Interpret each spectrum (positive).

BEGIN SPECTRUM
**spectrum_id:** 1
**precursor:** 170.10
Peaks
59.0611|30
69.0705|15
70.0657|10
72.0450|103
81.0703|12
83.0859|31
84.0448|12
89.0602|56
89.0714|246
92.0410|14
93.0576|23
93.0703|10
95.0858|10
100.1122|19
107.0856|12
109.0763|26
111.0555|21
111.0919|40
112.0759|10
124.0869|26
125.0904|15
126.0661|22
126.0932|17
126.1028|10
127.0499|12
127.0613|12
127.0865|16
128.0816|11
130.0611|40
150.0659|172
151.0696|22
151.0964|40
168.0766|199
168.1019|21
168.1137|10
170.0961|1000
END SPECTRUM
By mass alone: 89.0714 C3H9N2O+, 83.0859 C6H11+, 81.0703 C6H9+, 69.0705 C5H9+, 59.0611 C2H7N2+. RT = 17.3 min

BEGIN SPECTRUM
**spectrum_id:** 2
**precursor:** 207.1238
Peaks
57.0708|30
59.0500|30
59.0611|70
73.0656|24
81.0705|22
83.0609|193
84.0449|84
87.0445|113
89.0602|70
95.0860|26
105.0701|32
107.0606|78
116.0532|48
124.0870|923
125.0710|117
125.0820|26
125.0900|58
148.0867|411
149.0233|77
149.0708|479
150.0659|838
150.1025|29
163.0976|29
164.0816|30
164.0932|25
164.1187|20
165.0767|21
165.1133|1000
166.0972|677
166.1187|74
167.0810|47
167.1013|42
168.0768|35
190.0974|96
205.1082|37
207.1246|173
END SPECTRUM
By mass alone: 125.0710 C6H9N2O+, 124.0870 C6H10N3+, 107.0606 C6H7N2+, 89.0602 C4H9O2+, 87.0445 C4H7O2+, 84.0449 C4H6NO+, 83.0609 C4H7N2+, 59.0611 C2H7N2+. RT = 17.3 min

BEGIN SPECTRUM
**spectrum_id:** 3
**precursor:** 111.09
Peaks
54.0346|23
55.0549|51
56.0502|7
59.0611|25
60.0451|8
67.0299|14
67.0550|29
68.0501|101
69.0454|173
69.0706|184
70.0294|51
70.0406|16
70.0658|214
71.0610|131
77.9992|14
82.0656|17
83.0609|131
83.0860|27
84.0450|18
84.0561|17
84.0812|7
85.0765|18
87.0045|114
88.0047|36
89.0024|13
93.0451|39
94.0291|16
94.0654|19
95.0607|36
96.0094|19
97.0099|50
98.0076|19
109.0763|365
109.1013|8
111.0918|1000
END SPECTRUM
By mass alone: 109.0763 C6H9N2+, 95.0607 C5H7N2+, 94.0654 C6H8N+. RT = 17.3 min

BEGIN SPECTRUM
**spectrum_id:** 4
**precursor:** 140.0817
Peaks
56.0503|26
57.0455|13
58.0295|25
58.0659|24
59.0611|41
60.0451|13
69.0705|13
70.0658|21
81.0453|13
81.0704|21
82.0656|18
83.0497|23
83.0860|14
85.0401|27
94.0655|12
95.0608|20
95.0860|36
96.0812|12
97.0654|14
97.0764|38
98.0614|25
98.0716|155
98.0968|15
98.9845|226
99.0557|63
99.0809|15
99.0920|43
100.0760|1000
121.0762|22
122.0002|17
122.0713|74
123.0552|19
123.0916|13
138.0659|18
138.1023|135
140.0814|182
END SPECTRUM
By mass alone: 122.0713 C6H8N3+, 99.0557 C4H7N2O+, 98.0716 C4H8N3+. RT = 17.3 min

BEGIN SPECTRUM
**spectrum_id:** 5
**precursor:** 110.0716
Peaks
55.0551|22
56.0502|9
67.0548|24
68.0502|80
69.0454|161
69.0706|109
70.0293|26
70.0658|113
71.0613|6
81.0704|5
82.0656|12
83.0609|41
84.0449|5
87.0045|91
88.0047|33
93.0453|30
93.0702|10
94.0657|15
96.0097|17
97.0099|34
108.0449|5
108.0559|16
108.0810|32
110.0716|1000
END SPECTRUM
By mass alone: 108.0559 C5H6N3+, 93.0702 C7H9+, 93.0453 C5H5N2+, 83.0609 C4H7N2+, 82.0656 C5H8N+, 69.0706 C5H9+, 69.0454 C3H5N2+, 68.0502 C4H6N+, 67.0548 C5H7+. RT = 17.3 min

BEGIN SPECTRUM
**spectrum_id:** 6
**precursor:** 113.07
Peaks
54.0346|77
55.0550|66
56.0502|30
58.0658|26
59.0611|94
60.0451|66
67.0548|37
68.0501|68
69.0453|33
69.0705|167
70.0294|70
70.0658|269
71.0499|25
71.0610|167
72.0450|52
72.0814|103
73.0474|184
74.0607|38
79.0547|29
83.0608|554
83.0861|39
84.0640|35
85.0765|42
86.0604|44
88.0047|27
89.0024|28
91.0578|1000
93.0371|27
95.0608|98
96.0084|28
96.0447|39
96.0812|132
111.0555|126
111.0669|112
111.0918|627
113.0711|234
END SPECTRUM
By mass alone: 111.0555 C5H7N2O+, 95.0608 C5H7N2+, 83.0608 C4H7N2+, 72.0450 C3H6NO+, 71.0610 C3H7N2+, 70.0658 C4H8N+, 70.0294 C3H4NO+, 69.0705 C5H9+, 68.0501 C4H6N+, 60.0451 C2H6NO+, 59.0611 C2H7N2+. RT = 17.4 min

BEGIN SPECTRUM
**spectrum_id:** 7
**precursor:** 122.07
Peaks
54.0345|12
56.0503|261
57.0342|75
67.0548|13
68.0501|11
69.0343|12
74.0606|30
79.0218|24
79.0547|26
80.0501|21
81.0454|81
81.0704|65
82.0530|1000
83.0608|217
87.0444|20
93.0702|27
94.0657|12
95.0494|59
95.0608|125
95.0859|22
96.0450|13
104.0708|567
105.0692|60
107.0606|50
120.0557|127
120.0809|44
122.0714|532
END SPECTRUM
By mass alone: 120.0557 C6H6N3+, 107.0606 C6H7N2+, 95.0608 C5H7N2+, 83.0608 C4H7N2+, 81.0454 C4H5N2+, 57.0342 C3H5O+. RT = 17.4 min

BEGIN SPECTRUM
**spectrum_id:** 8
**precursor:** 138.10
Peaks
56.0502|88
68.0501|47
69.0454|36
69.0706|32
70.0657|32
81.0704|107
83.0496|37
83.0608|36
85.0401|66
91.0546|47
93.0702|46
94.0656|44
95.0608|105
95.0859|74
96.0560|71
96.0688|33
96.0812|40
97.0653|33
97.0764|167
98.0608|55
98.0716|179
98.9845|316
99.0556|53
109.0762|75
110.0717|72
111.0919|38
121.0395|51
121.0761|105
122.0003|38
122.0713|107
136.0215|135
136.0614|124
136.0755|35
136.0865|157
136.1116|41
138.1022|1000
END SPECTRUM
By mass alone: 70.0657 C4H8N+, 69.0706 C5H9+. RT = 17.4 min

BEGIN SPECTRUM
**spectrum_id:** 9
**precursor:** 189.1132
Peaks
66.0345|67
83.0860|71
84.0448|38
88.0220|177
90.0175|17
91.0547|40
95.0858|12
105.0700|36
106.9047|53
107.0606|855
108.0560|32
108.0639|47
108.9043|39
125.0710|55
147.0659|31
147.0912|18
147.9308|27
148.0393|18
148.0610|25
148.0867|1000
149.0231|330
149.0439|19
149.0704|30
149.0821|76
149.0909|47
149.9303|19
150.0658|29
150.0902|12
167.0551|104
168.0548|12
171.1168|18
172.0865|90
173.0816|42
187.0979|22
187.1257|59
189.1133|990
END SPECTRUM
By mass alone: 107.0606 C6H7N2+, 83.0860 C6H11+, 66.0345 C4H4N+. RT = 17.4 min

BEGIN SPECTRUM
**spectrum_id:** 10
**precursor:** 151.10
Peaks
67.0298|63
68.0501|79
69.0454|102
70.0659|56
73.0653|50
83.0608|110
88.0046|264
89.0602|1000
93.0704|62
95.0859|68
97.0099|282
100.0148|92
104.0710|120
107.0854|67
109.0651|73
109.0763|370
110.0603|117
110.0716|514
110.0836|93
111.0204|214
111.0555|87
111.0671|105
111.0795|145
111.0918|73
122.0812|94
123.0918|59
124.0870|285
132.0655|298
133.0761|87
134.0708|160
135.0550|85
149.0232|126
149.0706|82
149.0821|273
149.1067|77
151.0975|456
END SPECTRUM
By mass alone: 111.0671 C4H7N4+, 110.0716 C5H8N3+, 110.0603 C6H8NO+, 109.0763 C6H9N2+, 109.0651 C7H9O+, 107.0854 C8H11+, 95.0859 C7H11+, 93.0704 C7H9+, 83.0608 C4H7N2+, 69.0454 C3H5N2+, 68.0501 C4H6N+, 67.0298 C3H3N2+. RT = 17.5 min

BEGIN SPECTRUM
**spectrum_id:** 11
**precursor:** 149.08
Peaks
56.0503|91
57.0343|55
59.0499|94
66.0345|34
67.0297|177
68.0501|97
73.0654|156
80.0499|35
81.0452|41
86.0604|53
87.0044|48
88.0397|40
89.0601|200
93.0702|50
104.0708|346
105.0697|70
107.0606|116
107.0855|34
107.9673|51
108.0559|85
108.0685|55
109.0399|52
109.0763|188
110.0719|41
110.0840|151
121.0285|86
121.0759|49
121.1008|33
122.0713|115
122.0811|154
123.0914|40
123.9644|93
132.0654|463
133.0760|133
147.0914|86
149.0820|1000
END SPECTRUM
By mass alone: 110.0719 C5H8N3+, 104.0708 C4H10NO2+, 89.0601 C4H9O2+, 88.0397 C3H6NO2+, 86.0604 C4H8NO+, 81.0452 C4H5N2+, 80.0499 C5H6N+, 73.0654 C4H9O+, 68.0501 C4H6N+, 67.0297 C3H3N2+, 66.0345 C4H4N+, 59.0499 C3H7O+. RT = 17.5 min

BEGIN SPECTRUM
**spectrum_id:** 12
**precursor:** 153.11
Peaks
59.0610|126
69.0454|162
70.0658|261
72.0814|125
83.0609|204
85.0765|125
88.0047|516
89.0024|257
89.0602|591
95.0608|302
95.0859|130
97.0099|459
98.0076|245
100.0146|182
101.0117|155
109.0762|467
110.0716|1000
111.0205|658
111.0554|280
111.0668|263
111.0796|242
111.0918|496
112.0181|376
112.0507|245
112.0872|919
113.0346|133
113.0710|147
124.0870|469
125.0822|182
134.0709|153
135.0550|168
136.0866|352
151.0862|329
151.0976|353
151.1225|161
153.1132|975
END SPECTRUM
By mass alone: 85.0765 C4H9N2+, 72.0814 C4H10N+, 70.0658 C4H8N+, 59.0610 C2H7N2+. RT = 17.5 min

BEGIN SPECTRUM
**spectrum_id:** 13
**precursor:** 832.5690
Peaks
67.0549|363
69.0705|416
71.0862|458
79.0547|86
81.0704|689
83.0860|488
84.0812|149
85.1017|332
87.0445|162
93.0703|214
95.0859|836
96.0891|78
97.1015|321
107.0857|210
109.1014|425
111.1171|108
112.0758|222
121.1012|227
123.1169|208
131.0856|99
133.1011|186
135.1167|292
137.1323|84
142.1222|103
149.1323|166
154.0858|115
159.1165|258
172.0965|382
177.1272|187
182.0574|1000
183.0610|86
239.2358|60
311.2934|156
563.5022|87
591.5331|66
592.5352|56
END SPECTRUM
By mass alone: 135.1167 C10H15+, 133.1011 C10H13+, 131.0856 C10H11+, 123.1169 C9H15+, 121.1012 C9H13+, 112.0758 C6H10NO+, 111.1171 C8H15+, 109.1014 C8H13+, 107.0857 C8H11+, 97.1015 C7H13+, 95.0859 C7H11+, 93.0703 C7H9+, 87.0445 C4H7O2+, 85.1017 C6H13+, 84.0812 C5H10N+, 83.0860 C6H11+, 81.0704 C6H9+, 79.0547 C6H7+, 71.0862 C5H11+, 69.0705 C5H9+, 67.0549 C5H7+. RT = 17.5 min

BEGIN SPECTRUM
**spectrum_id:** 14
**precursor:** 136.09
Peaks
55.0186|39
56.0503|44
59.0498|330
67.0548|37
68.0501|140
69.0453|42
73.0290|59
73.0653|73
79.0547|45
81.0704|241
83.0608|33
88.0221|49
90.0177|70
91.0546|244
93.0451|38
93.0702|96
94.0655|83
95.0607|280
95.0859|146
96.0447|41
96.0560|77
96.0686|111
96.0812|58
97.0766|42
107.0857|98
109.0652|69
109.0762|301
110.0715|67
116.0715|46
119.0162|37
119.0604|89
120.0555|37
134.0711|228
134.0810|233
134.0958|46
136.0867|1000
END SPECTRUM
By mass alone: 109.0652 C7H9O+, 107.0857 C8H11+, 95.0859 C7H11+, 93.0702 C7H9+, 91.0546 C7H7+, 81.0704 C6H9+, 79.0547 C6H7+, 67.0548 C5H7+. RT = 17.5 min

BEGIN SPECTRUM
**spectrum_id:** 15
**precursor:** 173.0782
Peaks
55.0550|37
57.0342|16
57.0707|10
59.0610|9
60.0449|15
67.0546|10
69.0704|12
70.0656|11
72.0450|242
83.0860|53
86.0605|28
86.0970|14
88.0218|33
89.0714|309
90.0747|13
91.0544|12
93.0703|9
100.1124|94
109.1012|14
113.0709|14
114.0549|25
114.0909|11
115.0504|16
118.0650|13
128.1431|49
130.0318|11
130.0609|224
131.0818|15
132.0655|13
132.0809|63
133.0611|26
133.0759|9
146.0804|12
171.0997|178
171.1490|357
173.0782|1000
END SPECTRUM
By mass alone: 114.0549 C5H8NO2+. RT = 17.5 min

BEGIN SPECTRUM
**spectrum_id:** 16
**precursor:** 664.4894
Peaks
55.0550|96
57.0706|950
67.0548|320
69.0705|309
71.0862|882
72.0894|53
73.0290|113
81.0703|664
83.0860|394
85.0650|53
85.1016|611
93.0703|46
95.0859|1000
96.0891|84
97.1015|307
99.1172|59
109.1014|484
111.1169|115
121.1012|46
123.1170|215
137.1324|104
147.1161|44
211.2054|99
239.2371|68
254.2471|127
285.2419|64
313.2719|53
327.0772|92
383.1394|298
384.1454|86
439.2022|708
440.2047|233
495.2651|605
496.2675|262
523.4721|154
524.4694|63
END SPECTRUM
By mass alone: 137.1324 C10H17+, 123.1170 C9H15+, 111.1169 C8H15+, 109.1014 C8H13+, 99.1172 C7H15+, 97.1015 C7H13+, 95.0859 C7H11+, 85.1016 C6H13+, 85.0650 C5H9O+, 83.0860 C6H11+, 81.0703 C6H9+, 73.0290 C3H5O2+, 71.0862 C5H11+, 69.0705 C5H9+, 67.0548 C5H7+. RT = 17.5 min

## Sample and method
Source: Nostoc punctiforme
MS platform: Q Exactive
Preparation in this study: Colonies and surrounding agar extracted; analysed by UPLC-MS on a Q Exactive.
Sample: strain: ATCC 29133 (PCC 73102); extract: colony and surrounding agar; medium: BG11 agar (with nitrogen); genotype: pks2 knockout
Data set: Nostoc punctiforme ATCC 29133
Repository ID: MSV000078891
